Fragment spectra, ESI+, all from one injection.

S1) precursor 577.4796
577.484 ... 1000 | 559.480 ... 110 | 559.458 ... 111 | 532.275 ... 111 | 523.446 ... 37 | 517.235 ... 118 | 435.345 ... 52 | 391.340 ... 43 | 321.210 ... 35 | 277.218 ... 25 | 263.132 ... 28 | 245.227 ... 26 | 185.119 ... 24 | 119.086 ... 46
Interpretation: Ion formula probably C36H65O5+. Eluted at 150 s.

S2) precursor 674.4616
674.460 ... 1000 precursor | 657.436 ... 198 C39H61O8+ | 639.425 ... 107 C39H59O7+ | 601.373 ... 372 C35H53O8+ | 583.353 ... 98 | 545.311 ... 749 C31H45O8+ | 527.300 ... 487 | 489.249 ... 340 C27H37O8+ | 471.237 ... 296 | 433.186 ... 252 C23H29O8+ | 415.177 ... 241 | 379.249 ... 73 C22H35O5+ | 323.187 ... 464 C18H27O5+ | 267.122 ... 315 C14H19O5+
Interpretation: Likely CC(C)(C)c1cc(CCC(=O)OCC(CO)(CO)COC(=O)CCc2cc(C(C)(C)C)c(O)c(C(C)(C)C)c2)cc(C(C)(C)C)c1O (C39H60O8, [M+NH4]+). Confidence 0.71. Eluted at 165 s.
Candidates for C39H60O8 [M+NH4]+, with the chance of each: CC(C)(C)c1cc(CCC(=O)OCC(CO)(CO)COC(=O)CCc2cc(C(C)(C)C)c(O)c(C(C)(C)C)c2)cc(C(C)(C)C)c1O, p=0.71; not listed, p=0.29

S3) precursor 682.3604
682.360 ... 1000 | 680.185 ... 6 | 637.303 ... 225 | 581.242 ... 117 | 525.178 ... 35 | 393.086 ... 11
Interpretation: Tentative formulas, best first: C35H56NO10S+ (score 0.09, explains 94%). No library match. Eluted at 163 s.

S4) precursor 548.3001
548.298 ... 219 precursor | 531.271 ... 1000 | 411.179 ... 122 C24H27O6+ | 397.200 ... 216 C24H29O5+ | 307.118 ... 76 C16H19O6+ | 263.127 ... 243 C15H19O4+ | 243.100 ... 26 | 235.147 ... 43 C18H19+ | 135.080 ... 26 | 133.065 ... 152 C9H9O+ | 119.086 ... 646 C9H11+
Interpretation: Ion C33H42NO6+, likely [M+NH4]+ of C33H38O6; structure open. Confidence 0.90. Eluted at 134 s.

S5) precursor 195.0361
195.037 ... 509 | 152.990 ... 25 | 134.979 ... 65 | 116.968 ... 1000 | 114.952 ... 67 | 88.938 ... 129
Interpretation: Reads as inorganic or metal-containing ion. Confidence 0.80. Eluted at 182 s.

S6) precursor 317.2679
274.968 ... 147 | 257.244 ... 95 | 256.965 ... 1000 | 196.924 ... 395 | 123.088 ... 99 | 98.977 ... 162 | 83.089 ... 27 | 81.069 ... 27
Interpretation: Ion formula C18H37O4+; adduct and structure open. A better scan would help confirm this. Much of the strong signal is not assigned to this ion. Eluted at 174 s.

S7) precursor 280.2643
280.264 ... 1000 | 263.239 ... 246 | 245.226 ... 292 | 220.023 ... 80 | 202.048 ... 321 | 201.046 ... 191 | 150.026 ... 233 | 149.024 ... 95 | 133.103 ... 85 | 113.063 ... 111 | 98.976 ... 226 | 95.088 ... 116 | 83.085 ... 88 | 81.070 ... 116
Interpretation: Ion formula C18H34NO+; adduct and structure open. A better scan would help confirm this. Eluted at 133 s.

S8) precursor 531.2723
531.275 ... 1000 precursor | 411.181 ... 50 C24H27O6+ | 397.197 ... 81 C31H25+ | 307.117 ... 69 C16H19O6+ | 279.125 ... 13 | 263.129 ... 92 C15H19O4+ | 243.101 ... 14 | 235.144 ... 27 | 217.123 ... 12 | 201.045 ... 19 | 135.081 ... 11 | 133.065 ... 104 C9H9O+ | 119.086 ... 518 C9H11+ | 117.069 ... 18
Interpretation: Ion formula probably C33H39O6+. This ion alone may not settle the call. Confidence 0.74. Eluted at 165 s.

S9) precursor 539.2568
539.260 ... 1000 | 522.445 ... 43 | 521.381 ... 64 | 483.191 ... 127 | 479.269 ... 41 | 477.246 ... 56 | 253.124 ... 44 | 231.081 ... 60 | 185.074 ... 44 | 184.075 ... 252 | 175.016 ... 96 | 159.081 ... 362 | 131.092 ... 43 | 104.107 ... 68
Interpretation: Fragments with one fitting formula: 104.107 C5H14NO+. Often a marker: 104.107 (choline); isomers are possible. Formula: undetermined. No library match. Eluted at 181 s.

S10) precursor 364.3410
364.342 ... 232 precursor | 347.316 ... 291 C20H43O4+ | 151.097 ... 1000 C6H15O4+ | 133.086 ... 73 | 89.061 ... 243
Interpretation: Likely 2-[2-(2-tetradecoxyethoxy)ethoxy]ethanol, CCCCCCCCCCCCCCOCCOCCOCCO or a close isomer (C20H42O4, [M+NH4]+). Confidence 0.72. Eluted at 168 s.
Candidates for C20H42O4 [M+NH4]+, with the chance of each: 2-[2-(2-tetradecoxyethoxy)ethoxy]ethanol, CCCCCCCCCCCCCCOCCOCCOCCO, p=0.72; not listed, p=0.28

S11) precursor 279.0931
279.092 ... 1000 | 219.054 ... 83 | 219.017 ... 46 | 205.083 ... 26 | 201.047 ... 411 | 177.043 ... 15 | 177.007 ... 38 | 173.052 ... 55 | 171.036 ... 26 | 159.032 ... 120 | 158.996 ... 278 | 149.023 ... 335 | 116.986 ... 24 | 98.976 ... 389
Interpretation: [M+H]+ of C18H15OP: Triphenylphosphine oxide, O=P(c1ccccc1)(c1ccccc1)c1ccccc1, or an isomer much like it. Eluted at 185 s.

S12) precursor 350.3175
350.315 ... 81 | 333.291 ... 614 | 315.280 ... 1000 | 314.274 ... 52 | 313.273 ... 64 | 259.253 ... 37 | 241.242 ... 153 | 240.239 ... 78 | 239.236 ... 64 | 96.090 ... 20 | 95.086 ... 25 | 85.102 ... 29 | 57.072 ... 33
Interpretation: Tentative formulas, best first: C21H40N3O+ (score 0.68, explains 66%). If right, neutral C21H39N3O, [M+H]+. Assuming C21H40N3O+: fragments: 333.291 C21H37N2O+, 315.280 C21H35N2+. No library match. Eluted at 169 s.

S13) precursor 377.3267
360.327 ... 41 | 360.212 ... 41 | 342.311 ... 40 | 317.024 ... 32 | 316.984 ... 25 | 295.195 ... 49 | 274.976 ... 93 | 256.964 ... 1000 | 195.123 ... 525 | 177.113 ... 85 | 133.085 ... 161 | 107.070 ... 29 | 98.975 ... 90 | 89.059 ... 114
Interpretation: Ion formula probably C21H45O5+. Eluted at 133 s.

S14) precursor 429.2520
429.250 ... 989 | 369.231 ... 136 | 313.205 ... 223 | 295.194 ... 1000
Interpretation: Tentative formulas, best first: C19H43O6P2+ (score 0.24, explains 100%). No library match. Eluted at 174 s.

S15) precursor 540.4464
540.447 ... 1000 precursor | 523.422 ... 107 C28H59O8+ | 505.425 ... 19 | 327.202 ... 515 C14H31O8+ | 283.175 ... 21 C12H27O7+ | 239.150 ... 19 | 221.139 ... 21 | 177.112 ... 61 | 133.086 ... 131 | 89.061 ... 75
Interpretation: Ion C28H62NO8+, likely [M+NH4]+ of C28H58O8; structure open. Confidence 0.87. Eluted at 152 s.
Candidates for C28H58O8 [M+NH4]+, with the chance of each: CCCCCCCCCCCCCCOCCOCCOCCOCCOCCOCCOCCO, p=0.26; CCCCCCCCCCCCC(C)OCCOCCOCCOCCOCCOCCOCCO (in silico), p=0.06; not listed, p=0.68

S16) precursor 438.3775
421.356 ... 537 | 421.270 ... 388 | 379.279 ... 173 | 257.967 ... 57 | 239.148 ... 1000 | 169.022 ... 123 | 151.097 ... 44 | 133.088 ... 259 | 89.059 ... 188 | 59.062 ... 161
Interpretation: Neutral losses: NH3 to 421.356. Fragments with one fitting formula: 89.059 C4H9O2+. Often a marker: 89.059 (polyethylene glycol unit); isomers are possible. Formula: undetermined. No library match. Eluted at 180 s.

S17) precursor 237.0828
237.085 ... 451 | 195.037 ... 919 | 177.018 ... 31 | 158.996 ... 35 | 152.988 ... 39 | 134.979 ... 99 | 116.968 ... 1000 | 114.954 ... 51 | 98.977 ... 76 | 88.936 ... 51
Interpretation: Likely calcium adduct ion: CaC8H21O3S+. Confidence 0.93. Eluted at 148 s.

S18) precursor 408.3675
408.368 ... 344 precursor | 391.342 ... 625 C22H47O5+ | 195.123 ... 1000 C8H19O5+ | 177.112 ... 61 | 151.097 ... 36 | 133.086 ... 178 | 89.061 ... 165
Interpretation: [M+NH4]+ of C22H46O5; a weak lead is 2-[2-[2-(2-tetradecoxyethoxy)ethoxy]ethoxy]ethanol, CCCCCCCCCCCCCCOCCOCCOCCOCCO or something close to it. Confidence 0.51. Eluted at 165 s.
Candidates for C22H46O5 [M+NH4]+, with the chance of each: 2-[2-[2-(2-tetradecoxyethoxy)ethoxy]ethoxy]ethanol, CCCCCCCCCCCCCCOCCOCCOCCOCCO, p=0.51; not listed, p=0.49

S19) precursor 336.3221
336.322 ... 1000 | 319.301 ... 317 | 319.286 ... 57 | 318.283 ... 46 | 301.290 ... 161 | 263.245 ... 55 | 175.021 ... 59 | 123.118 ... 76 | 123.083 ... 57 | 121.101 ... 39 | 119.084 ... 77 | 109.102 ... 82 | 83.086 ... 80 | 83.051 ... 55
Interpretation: Fragments with one fitting formula: 123.118 C9H15+, 121.101 C9H13+, 109.102 C8H13+, 83.086 C6H11+. Tentative formulas, best first: C22H42NO+ (score 0.36, explains 64%). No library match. Eluted at 167 s.

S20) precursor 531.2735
531.274 ... 1000 precursor | 411.180 ... 68 C24H27O6+ | 397.200 ... 88 C24H29O5+ | 307.119 ... 43 C16H19O6+ | 263.127 ... 52 C15H19O4+ | 243.101 ... 20 | 235.148 ... 29 C18H19+ | 133.064 ... 117 C9H9O+ | 119.086 ... 661 C9H11+
Interpretation: Ion formula probably C33H39O6+. This ion alone may not settle the call. Confidence 0.83. Eluted at 134 s.

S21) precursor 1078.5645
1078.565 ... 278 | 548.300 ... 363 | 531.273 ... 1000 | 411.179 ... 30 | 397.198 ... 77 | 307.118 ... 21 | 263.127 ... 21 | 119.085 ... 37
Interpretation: Ion formula probably C66H80NO12+. This ion alone may not settle the call. Much of the strong signal is not assigned to this ion. Eluted at 135 s.

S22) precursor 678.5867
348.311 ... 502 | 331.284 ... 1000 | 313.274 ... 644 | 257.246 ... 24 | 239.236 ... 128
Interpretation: Tentative formulas, best first: C38H80NO8+ (score 0.50, explains 97%). Assuming C38H80NO8+: main product ions: 348.311 C19H42NO4+, 331.284 C19H39O4+, 313.274 C19H37O3+, 239.236 C16H31O+. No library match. Eluted at 170 s.

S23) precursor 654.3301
654.329 ... 134 precursor | 637.303 ... 1000 C33H51O8P2+ | 581.241 ... 402 C29H43O8P2+ | 525.180 ... 149 C25H35O8P2+ | 469.118 ... 33 | 393.087 ... 54 C15H23O8P2+ | 337.024 ... 43 C11H15O8P2+
Interpretation: [M+NH4]+ of C33H50O8P2; best candidate, uncertain: CC(C)(C)c1ccc(OP2(=O)OCC3(CO2)COP(=O)(Oc2ccc(C(C)(C)C)cc2C(C)(C)C)OC3)c(C(C)(C)C)c1. Confidence 0.63. Eluted at 160 s.
Candidates for C33H50O8P2 [M+NH4]+, with the chance of each: CC(C)(C)c1ccc(OP2(=O)OCC3(CO2)COP(=O)(Oc2ccc(C(C)(C)C)cc2C(C)(C)C)OC3)c(C(C)(C)C)c1, p=0.63; not listed, p=0.37

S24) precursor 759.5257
759.524 ... 1000 precursor | 699.505 ... 312 C38H72N2O7P+ | 625.467 ... 91 | 607.457 ... 68 | 447.263 ... 28 | 429.251 ... 935 | 387.241 ... 60 | 369.229 ... 97 | 313.204 ... 51 | 295.194 ... 228
Interpretation: Tentatively the lipid PC 32:4;O (C40H72NO9P, [M+NH4]+). A better scan would help confirm this. Confidence 0.69. Eluted at 171 s.

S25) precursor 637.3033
637.302 ... 1000 precursor | 581.241 ... 871 C29H43O8P2+ | 525.179 ... 284 C25H35O8P2+ | 469.116 ... 60 C21H27O8P2+ | 393.086 ... 100 C15H23O8P2+ | 337.023 ... 92
Interpretation: Ion formula probably C33H51O8P2+. This ion alone may not settle the call. Confidence 0.75. Eluted at 162 s.

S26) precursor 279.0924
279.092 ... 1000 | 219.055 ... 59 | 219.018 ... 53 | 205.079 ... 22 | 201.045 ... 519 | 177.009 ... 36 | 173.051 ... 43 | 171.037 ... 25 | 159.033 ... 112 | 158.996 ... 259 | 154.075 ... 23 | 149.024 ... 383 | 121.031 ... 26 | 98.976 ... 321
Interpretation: [M+H]+ of C18H15OP: Triphenylphosphine oxide, O=P(c1ccccc1)(c1ccccc1)c1ccccc1, or an isomer much like it. Eluted at 149 s.

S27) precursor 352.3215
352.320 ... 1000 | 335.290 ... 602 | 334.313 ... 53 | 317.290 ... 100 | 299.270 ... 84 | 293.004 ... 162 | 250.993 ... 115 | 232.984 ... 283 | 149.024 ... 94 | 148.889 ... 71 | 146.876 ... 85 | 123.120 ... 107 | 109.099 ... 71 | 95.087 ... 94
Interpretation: Ion formula C22H42NO2+; adduct and structure open. A better scan would help confirm this. Eluted at 149 s.

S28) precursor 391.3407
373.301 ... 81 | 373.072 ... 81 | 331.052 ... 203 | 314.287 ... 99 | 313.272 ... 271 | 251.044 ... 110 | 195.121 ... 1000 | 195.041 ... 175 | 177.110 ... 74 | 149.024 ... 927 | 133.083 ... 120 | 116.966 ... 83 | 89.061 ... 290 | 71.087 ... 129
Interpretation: Ion formula C22H47O5+; adduct and structure open. A better scan would help confirm this. Eluted at 165 s.

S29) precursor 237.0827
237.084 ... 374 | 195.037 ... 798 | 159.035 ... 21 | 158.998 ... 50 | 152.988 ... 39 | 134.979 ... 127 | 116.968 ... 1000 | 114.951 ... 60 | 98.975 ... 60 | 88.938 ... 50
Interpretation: Likely calcium adduct ion: CaC8H21O3S+. Confidence 0.93. Eluted at 179 s.

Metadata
Organism: Homo sapiens
This injection: clinical group: healthy control; material: fasted plasma; method: positive mode QTOF
Title: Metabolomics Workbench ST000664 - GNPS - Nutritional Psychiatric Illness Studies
